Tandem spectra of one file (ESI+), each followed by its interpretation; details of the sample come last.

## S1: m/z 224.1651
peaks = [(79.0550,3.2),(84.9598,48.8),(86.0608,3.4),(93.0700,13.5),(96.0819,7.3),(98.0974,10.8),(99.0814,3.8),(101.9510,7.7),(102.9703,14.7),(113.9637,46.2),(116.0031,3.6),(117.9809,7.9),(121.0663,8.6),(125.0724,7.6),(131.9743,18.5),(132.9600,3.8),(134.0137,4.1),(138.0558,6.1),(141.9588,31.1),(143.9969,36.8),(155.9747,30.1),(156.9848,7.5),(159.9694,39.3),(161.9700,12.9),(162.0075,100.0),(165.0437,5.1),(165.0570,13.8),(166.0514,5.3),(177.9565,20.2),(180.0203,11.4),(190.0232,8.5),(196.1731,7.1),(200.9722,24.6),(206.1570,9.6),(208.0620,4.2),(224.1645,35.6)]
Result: Tentative composition C13H22NO2+. Another ion of the same compound would help confirm this. Much of the strong signal is not assigned to this ion. Elutes at 200 s.

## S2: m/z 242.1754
peaks = [(86.0608,3.4),(95.0860,2.2),(96.0807,19.0,"C6H10N+"),(98.0964,16.5,"C6H12N+"),(99.0815,8.4,"C6H11O+"),(107.0864,2.3),(119.0866,2.1),(122.0613,3.2),(123.0815,2.6),(140.0721,7.6),(154.1243,2.7),(163.1131,6.2),(178.1606,2.4),(196.1725,13.1),(197.0148,12.5),(206.1535,16.3,"C13H20NO+ (2 H2O lost)"),(215.0251,2.5),(224.1647,100.0,"C13H22NO2+ (H2O lost)"),(225.1720,18.7),(227.1281,18.0)]
Result: C13H24NO3+; most likely C13H23NO3 as [M+H]+. No structure assigned. Elutes at 201 s.

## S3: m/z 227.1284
peaks = [(79.0551,18.8,"C6H7+"),(81.0701,27.7,"C6H9+"),(83.0865,11.7,"C6H11+"),(84.9599,23.4),(90.9768,50.3),(91.0548,6.0,"C7H7+"),(93.0700,41.2,"C7H9+"),(95.0499,5.5,"C6H7O+"),(95.0856,42.2,"C7H11+"),(97.0656,5.2,"C6H9O+"),(105.0709,4.5,"C8H9+"),(107.0501,6.7,"C7H7O+"),(107.0854,28.8,"C8H11+"),(109.1013,20.0,"C8H13+"),(117.0714,13.6),(119.0862,8.1,"C9H11+"),(121.1012,19.9,"C9H13+"),(128.9523,15.4),(133.1014,21.0,"C10H13+ (C2H6O4 lost)"),(135.1169,69.5,"C10H15+ (C2H4O4 lost)"),(136.1211,4.6),(143.9980,6.4),(145.1013,27.9,"C11H13+ (CH6O4 lost)"),(149.1344,15.0),(155.0589,4.8),(159.1188,5.7),(162.0096,18.9),(163.1119,90.7,"C11H15O+ (CH2O2 + H2O lost)"),(163.9401,32.0),(164.1151,20.8),(170.0816,23.1),(179.1074,4.8,"C11H15O2+ (CH4O2 lost)"),(181.1248,12.9),(181.9533,18.6),(186.9589,5.2),(227.1279,100.0,"C12H19O4+ (precursor)")]
Result: C12H19O4+; most likely C12H18O4 as [M+H]+. No structure assigned. Elutes at 202 s.

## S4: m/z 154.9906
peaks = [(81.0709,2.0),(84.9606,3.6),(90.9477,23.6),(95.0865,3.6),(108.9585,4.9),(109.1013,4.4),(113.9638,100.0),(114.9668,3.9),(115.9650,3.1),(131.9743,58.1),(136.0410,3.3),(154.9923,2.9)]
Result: Reads as iron adduct ion (FeC4H7N2O+). Elutes at 202 s.

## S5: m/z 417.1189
peaks = [(90.9766,8.7),(93.0708,7.5,"C7H9+"),(107.0856,18.1,"C8H11+"),(133.1013,10.5,"C10H13+"),(135.1168,19.3,"C10H15+"),(282.9097,6.5),(284.0700,4.9),(287.0547,24.1,"C15H11O6+"),(288.0612,4.3),(299.0545,100.0,"C16H11O6+"),(300.0578,21.0),(313.0374,6.4),(313.0698,58.9,"C17H13O6+"),(314.0796,14.4,"C17H14O6+•"),(323.0596,8.1),(325.0701,31.6,"C18H13O6+ (C3H8O3 lost)"),(326.0800,6.8),(327.0861,18.0,"C18H15O6+ (C3H6O3 lost)"),(328.0918,3.7),(337.0329,3.6),(337.0705,92.1,"C19H13O6+ (C2H8O3 lost)"),(338.0742,24.1),(339.0865,22.8,"C19H15O6+ (C2H6O3 lost)"),(340.0946,7.1),(343.0813,31.1,"C18H15O7+ (C3H6O2 lost)"),(344.0913,6.4),(353.1024,12.3,"C20H17O6+ (CH2O2 + H2O lost)"),(354.0716,3.9),(355.0816,56.4,"C19H15O7+ (C2H6O2 lost)"),(356.0848,15.4),(363.0880,11.8,"C21H15O6+ (3 H2O lost)"),(381.0967,76.2,"C21H17O7+ (2 H2O lost)"),(382.1001,24.5),(399.1074,72.4,"C21H19O8+ (H2O lost)"),(400.1108,22.0),(417.1172,15.5,"C21H21O9+ (precursor)")]
Result: [M+H]+ of C21H20O9; a weak lead is CC1OC(c2c(O)cc(O)c3c(=O)cc(-c4ccc(O)c(O)c4)oc23)CC(O)C1O or something close to it. Class: Flavonoids. Elutes at 202 s.
Candidates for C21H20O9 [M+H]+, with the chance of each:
- CC1OC(c2c(O)cc(O)c3c(=O)cc(-c4ccc(O)c(O)c4)oc23)CC(O)C1O 13%
- CC1OC(c2c(O)cc3oc(-c4ccc(O)c(O)c4)cc(=O)c3c2O)CC(O)C1O 4%
- other 83%

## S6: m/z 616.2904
peaks = [(79.0551,4.6,"C6H7+"),(81.0701,12.5,"C6H9+"),(93.0708,4.5,"C7H9+"),(107.0866,4.9,"C8H11+"),(119.0854,5.3,"C9H11+"),(140.0684,8.3),(145.0609,14.4,"C5H9N2O3+"),(145.1012,5.5,"C11H13+"),(149.0981,5.0),(231.0436,11.2),(253.0676,4.5),(267.0803,5.2),(268.0875,12.0,"C18H10N3+"),(273.1840,9.6),(280.1362,17.4,"C15H22NO2S+"),(281.1400,6.3),(291.1949,32.1,"C18H27O3+"),(292.1989,6.3),(298.1468,25.2,"C15H24NO3S+"),(299.1548,4.6,"C21H19N2+"),(321.1886,6.9,"C19H29O2S+"),(322.1906,4.9,"C20H24N3O+"),(331.1786,6.6),(348.1987,11.5,"C20H30NO2S+"),(349.1907,8.3),(366.2112,9.1),(382.1555,11.6,"C18H26N2O5S+•"),(383.1616,5.9),(400.1659,8.0),(438.0942,4.6),(451.2262,100.0,"C23H35N2O5S+"),(452.2296,36.2),(453.2275,7.0),(469.2364,27.3,"C23H37N2O6S+"),(470.2409,10.1),(523.2567,4.7)]
Result: Tentative composition C28H46N3O10S+. Another ion of the same compound would help confirm this. Elutes at 203 s.

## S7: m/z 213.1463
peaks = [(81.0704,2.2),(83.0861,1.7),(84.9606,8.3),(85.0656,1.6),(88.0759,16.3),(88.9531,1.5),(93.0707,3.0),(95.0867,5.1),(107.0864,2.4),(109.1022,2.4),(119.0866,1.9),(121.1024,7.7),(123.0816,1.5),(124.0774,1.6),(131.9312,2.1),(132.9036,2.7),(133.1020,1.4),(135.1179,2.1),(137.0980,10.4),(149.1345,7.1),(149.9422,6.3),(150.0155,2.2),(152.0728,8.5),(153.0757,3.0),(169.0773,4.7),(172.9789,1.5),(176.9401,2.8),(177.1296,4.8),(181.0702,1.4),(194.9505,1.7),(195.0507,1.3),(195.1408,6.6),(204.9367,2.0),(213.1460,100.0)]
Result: No annotation. Elutes at 204 s.

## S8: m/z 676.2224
peaks = [(84.0722,2.8),(85.0291,5.9,"C4H5O2+"),(128.1084,17.3),(140.1088,18.2),(174.1149,16.3),(177.0560,4.6),(186.1125,100.0,"C9H16NO3+"),(187.1184,7.4),(277.1853,3.9),(287.0591,7.1),(299.0546,30.2,"C16H11O6+"),(313.0367,3.4),(315.0517,7.0,"C16H11O7+"),(327.0516,9.2,"C17H11O7+"),(329.0658,30.7,"C17H13O7+"),(339.0922,3.7),(367.0839,6.0),(395.0816,13.4,"C14H19O13+"),(412.7215,3.3),(413.0863,33.7,"C21H17O9+"),(414.1270,7.4),(422.1283,4.1,"C16H24NO12+"),(468.1390,18.7),(491.0960,4.2),(530.1740,4.0)]
Result: Tentative composition C32H38NO15+. Elutes at 206 s.

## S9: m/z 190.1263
peaks = [(78.0011,10.9,"CH4NOS+"),(86.0966,6.5,"C5H12N+"),(105.9631,3.0),(116.9662,3.1),(128.0194,3.3),(133.0663,1.4),(134.0634,27.6,"C5H12NOS+ (C4H8 lost)"),(135.0672,1.9),(139.9823,5.3),(148.0808,3.0),(149.9545,1.0),(165.0634,1.9),(166.9828,0.8),(167.9646,1.0),(167.9771,7.7),(190.1261,100.0,"C9H20NOS+ (precursor)")]
Result: Tentative composition C9H20NOS+. Elutes at 206 s.

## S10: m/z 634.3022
peaks = [(76.0218,15.6,"C2H6NS+"),(109.1023,4.9),(116.0166,7.6,"C4H6NOS+"),(125.0975,5.9),(144.0133,5.6,"CH6NO7+"),(147.0459,6.3),(162.0220,26.7,"C5H8NO3S+"),(177.0351,6.6),(179.0486,27.6),(196.1181,6.3,"C7H18NO5+"),(231.0435,13.9),(233.0591,16.2),(266.1249,4.9,"C10H20NO7+"),(285.1268,15.8),(291.1947,16.5,"C18H27O3+"),(308.0899,8.0,"C10H18N3O6S+"),(309.2101,5.2,"C15H33O4S+"),(311.1415,7.2),(323.1678,15.1,"C18H27O3S+"),(324.1768,4.5),(348.1995,25.6,"C20H30NO2S+"),(349.1927,10.2),(357.1481,18.7,"C16H25N2O5S+"),(366.2101,27.8,"C20H32NO3S+"),(367.2036,12.1,"C19H31N2O3S+"),(368.2067,6.6,"C19H30NO6+"),(384.2195,10.3,"C20H34NO4S+"),(451.2260,7.1,"C23H35N2O5S+"),(469.2362,34.4),(470.2495,9.1),(487.1826,4.8),(487.2473,100.0,"C23H39N2O7S+"),(488.2510,38.4),(489.2583,6.5,"C26H37N2O7+"),(559.2684,9.6,"C26H43N2O9S+ (C2H5NO2 lost)"),(634.3010,6.7,"C28H48N3O11S+ (precursor)")]
Result: C28H48N3O11S+; most likely C28H47N3O11S as [M+H]+. No structure assigned. Elutes at 206 s.
Candidates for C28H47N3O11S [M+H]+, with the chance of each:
- CCCCCC(O)C=CC1C(SCC(NC(=O)CCC(N)C(=O)O)C(=O)NCC(=O)O)CC(O)C1CC(O)CCC(=O)O (in silico) 15%
- other 85%

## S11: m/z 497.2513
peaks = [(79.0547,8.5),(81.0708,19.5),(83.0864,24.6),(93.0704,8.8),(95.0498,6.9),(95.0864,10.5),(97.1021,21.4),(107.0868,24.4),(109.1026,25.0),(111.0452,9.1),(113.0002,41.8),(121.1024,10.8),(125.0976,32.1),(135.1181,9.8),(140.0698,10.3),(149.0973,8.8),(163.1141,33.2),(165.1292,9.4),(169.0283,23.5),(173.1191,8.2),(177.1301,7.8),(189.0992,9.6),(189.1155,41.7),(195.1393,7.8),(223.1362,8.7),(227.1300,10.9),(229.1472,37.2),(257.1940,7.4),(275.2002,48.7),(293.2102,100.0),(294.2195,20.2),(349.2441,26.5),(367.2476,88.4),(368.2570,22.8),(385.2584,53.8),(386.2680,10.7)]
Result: Fragments with one fitting formula: 97.1021 C7H13+, 95.0864 C7H11+, 95.0498 C6H7O+, 93.0704 C7H9+, 83.0864 C6H11+, 81.0708 C6H9+, 79.0547 C6H7+. Elutes at 206 s.

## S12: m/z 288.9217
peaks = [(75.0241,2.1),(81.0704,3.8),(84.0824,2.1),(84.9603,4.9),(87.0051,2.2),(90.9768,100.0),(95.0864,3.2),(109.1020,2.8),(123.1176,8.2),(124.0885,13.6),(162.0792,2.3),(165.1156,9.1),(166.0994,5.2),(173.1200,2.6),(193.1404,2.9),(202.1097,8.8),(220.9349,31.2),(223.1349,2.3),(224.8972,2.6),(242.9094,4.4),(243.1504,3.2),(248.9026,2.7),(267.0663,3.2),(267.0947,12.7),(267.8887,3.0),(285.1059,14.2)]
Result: Likely inorganic or metal-containing ion. This scan alone may not settle the call. Elutes at 210 s.

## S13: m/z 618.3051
peaks = [(81.0709,4.2,"C6H9+"),(95.0492,9.8,"C6H7O+"),(97.1019,3.1),(125.0976,4.2),(145.0607,8.0,"C5H9N2O3+"),(145.1029,3.5),(149.0979,3.3),(151.1137,3.5),(162.0244,4.9),(163.1120,6.8,"C11H15O+"),(182.1023,3.4),(223.1334,7.4,"C13H19O3+"),(231.0433,10.8),(275.2004,10.7,"C18H27O2+"),(285.1255,6.8,"C13H21N2O3S+"),(293.2105,39.8,"C18H29O3+"),(294.2137,6.4),(323.2091,3.6),(324.2058,5.7,"C20H26N3O+"),(332.2033,8.5,"C20H30NOS+"),(333.1952,6.6,"C22H25N2O+"),(350.2142,22.1,"C20H32NO2S+"),(351.2143,5.0,"C15H31N2O7+"),(368.2244,7.2,"C20H34NO3S+"),(369.2159,2.3),(407.2374,10.1),(408.2475,3.3),(435.2393,5.4),(453.2421,100.0),(454.2454,31.0),(455.2432,6.3),(471.2523,23.9,"C23H39N2O6S+"),(472.2582,8.1),(543.2836,4.6)]
Result: Tentative composition C28H48N3O10S+. Elutes at 210 s.
Candidates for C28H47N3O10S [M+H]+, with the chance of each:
- CCCCCC(O)C(C=CC(=O)CCCCCCCC(=O)O)SCC(NC(=O)CCC(N)C(=O)O)C(=O)NCC(=O)O (in silico) 13%
- other 87%

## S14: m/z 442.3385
peaks = [(81.0706,2.2),(99.0815,3.6),(101.0966,2.0),(115.0765,7.6),(117.0911,100.0,"C6H13O2+"),(118.0949,6.1),(133.0660,6.8),(140.0695,2.0),(175.1331,38.0,"C9H19O3+"),(176.1394,3.1),(232.9327,7.4),(233.1746,13.8,"C12H25O4+"),(250.9409,3.9),(251.1882,2.6),(254.8304,2.1),(368.7150,2.1),(425.3189,9.1)]
Result: [M+NH4]+ of C21H44O8; a weak lead is PPG (7), CC(O)COC(C)COC(C)COC(C)COC(C)COC(C)COC(C)CO or something close to it. Another ion of the same compound would help confirm this. Elutes at 210 s.

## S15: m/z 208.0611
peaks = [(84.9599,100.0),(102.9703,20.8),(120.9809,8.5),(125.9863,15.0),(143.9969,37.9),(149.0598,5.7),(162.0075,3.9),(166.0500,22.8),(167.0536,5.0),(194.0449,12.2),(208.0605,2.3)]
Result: Reads as calcium adduct ion (CaC4H14N3O4+). Elutes at 211 s.

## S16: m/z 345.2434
peaks = [(79.0548,3.5),(80.9487,7.9),(81.0708,11.2,"C6H9+"),(83.0499,7.1,"C5H7O+"),(93.0705,6.7,"C7H9+"),(95.0866,7.7),(97.0649,100.0,"C6H9O+"),(98.0691,7.8),(107.0866,10.3,"C8H11+"),(109.0649,86.1,"C7H9O+"),(109.1024,10.6),(110.0687,3.0),(119.0866,6.4,"C9H11+"),(121.1025,8.1),(123.0813,6.6,"C8H11O+"),(123.1178,5.4,"C9H15+"),(131.0869,3.4),(133.1022,3.6),(135.1183,3.1),(149.1345,3.7),(155.1077,5.5,"C9H15O2+"),(159.1185,3.9),(163.1138,3.0),(173.1172,16.9,"C9H17O3+"),(175.1496,3.6),(177.1291,3.2),(253.1990,11.5),(254.2016,3.8),(271.2056,17.7,"C19H27O+ (C3H6O2 lost)"),(272.2126,3.8),(275.2044,10.7),(281.2300,8.6),(282.1193,7.4),(299.2403,7.4),(327.2358,3.8),(345.2428,82.7,"C22H33O3+ (precursor)")]
Result: [M+H]+ of C22H32O3; best candidate, uncertain: 3-oxo-23,24-bisnor-4-cholenoate, CC(C(=O)O)C1CCC2C3CCC4=CC(=O)CCC4(C)C3CCC12C. Class: Steroids and steroid derivatives. Elutes at 211 s.
Candidates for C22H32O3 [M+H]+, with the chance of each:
- 3-oxo-23,24-bisnor-4-cholenoate, CC(C(=O)O)C1CCC2C3CCC4=CC(=O)CCC4(C)C3CCC12C 54%
- CC(O)(C=O)C1CCC2C3CCC4=CC(=O)CCC4(C)C3CCC21C 6%
- Testosterone propionate, CCC(=O)OC1CCC2C3CC=C4CC(=O)CCC4(C)C3CCC12C 4%
- other 36%

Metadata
Sample origin: Zea mays with Bacillus subtilis
Instrument: Q-Exactive
Preparation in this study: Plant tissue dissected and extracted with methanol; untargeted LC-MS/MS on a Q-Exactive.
Material: corn plant tissue
Treatment: Bacillus subtilis inoculation
Extract: methanol
Data set: Corn-Bacillus Interaction V
